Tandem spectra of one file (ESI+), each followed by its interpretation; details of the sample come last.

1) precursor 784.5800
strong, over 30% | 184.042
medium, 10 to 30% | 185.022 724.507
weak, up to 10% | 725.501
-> Best ion formula, uncertain: C44H83NO8P+. A better scan would help confirm this. Some main peaks are unassigned, so the spectrum may be mixed. Retention time: 1075 s.

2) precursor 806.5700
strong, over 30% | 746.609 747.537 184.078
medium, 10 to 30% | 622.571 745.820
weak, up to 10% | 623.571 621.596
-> Best ion formula, uncertain: C46H81NO8P+. A better scan would help confirm this. Some main peaks are unassigned, so the spectrum may be mixed. Retention time: 1060 s.

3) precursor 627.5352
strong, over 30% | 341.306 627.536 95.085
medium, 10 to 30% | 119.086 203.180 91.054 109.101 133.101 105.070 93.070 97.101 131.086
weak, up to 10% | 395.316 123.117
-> Best ion formula, uncertain: C41H71O4+. Retention time: 1031 s.
Assigned peaks: 91.054: C7H7+ | 93.070: C7H9+ | 95.085: C7H11+ | 97.101: C7H13+ | 105.070: C8H9+ | 109.101: C8H13+ | 119.086: C9H11+ | 123.117: C9H15+ | 131.086: C10H11+ | 133.101: C10H13+ | 203.180: C15H23+ | 341.306: C21H41O3+ | 395.316: C24H43O4+ | 627.536: C41H71O4+ (precursor)

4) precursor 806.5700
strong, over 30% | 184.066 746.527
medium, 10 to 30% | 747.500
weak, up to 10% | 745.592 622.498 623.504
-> The ion is C46H81NO8P+. A better scan would help confirm this. Retention time: 1088 s.
Assigned peaks: 746.527: C44H75O7P+• | 747.500: C43H72O8P+ loss of C3H9N

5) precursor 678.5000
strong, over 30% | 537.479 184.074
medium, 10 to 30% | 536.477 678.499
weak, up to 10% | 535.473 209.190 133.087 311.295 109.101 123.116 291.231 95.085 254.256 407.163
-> Mass differences fit C2H8NO4P to 537.479. Fragments with one fitting formula: 133.087 C6H13O3+. No formula scored well. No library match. Retention time: 1083 s.

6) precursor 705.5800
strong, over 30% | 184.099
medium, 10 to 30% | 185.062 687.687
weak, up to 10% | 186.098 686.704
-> Best ion formula, uncertain: C40H82O7P+. A better scan would help confirm this. Some main peaks are unassigned, so the spectrum may be mixed. Retention time: 1100 s.

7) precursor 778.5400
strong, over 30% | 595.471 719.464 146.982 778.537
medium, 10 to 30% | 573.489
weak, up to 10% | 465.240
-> Best ion formula, uncertain: C42H78NNaO8P+. Retention time: 1047 s.
Assigned peaks: 146.982: C2H5NaO4P+ | 719.464: C39H69NaO8P+ loss of C3H9N | 778.537: C42H78NNaO8P+ (precursor)

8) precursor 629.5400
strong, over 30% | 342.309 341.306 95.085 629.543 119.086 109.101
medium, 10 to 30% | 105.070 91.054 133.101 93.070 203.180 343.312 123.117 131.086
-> Best ion formula, uncertain: C41H71O4+. The selected precursor is its M+2 isotope peak. Retention time: 1021 s.

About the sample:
Instrument: LTQ Velos ETD
Method: LC-MS/MS lipidomics, positive mode
Run type: pooled QC
Project: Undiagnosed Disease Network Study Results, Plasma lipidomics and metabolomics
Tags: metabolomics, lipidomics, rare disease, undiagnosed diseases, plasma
